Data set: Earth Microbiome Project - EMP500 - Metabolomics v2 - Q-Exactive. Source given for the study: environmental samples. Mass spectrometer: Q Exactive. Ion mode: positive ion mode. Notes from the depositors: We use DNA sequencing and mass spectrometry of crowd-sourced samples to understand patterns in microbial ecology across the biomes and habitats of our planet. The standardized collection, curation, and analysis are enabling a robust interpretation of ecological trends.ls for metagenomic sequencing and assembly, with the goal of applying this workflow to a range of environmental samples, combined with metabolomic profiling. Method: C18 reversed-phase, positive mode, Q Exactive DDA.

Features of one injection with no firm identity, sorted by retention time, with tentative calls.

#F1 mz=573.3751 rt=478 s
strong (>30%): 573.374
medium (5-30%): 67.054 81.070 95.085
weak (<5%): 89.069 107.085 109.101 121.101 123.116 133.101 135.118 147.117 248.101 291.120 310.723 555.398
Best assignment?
Fragments with one fitting formula: 95.085 C7H11+, 81.070 C6H9+, 67.054 C5H7+. Candidate ion formulas, none certain: C32H54NaO7+ 0.14. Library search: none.

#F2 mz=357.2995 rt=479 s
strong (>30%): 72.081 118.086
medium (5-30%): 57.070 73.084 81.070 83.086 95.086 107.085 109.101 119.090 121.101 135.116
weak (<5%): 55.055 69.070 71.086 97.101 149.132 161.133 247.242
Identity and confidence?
Composition C21H41O4+; not identified further. Some main peaks are unassigned, so the spectrum may be mixed.

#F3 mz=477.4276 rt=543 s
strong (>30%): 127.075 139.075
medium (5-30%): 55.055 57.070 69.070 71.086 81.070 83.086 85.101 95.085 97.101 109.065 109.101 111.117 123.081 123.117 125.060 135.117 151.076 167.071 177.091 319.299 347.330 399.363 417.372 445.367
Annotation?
Fragments with one fitting formula: 139.075 C8H11O2+, 127.075 C7H11O2+, 71.086 C5H11+. No confident formula. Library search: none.
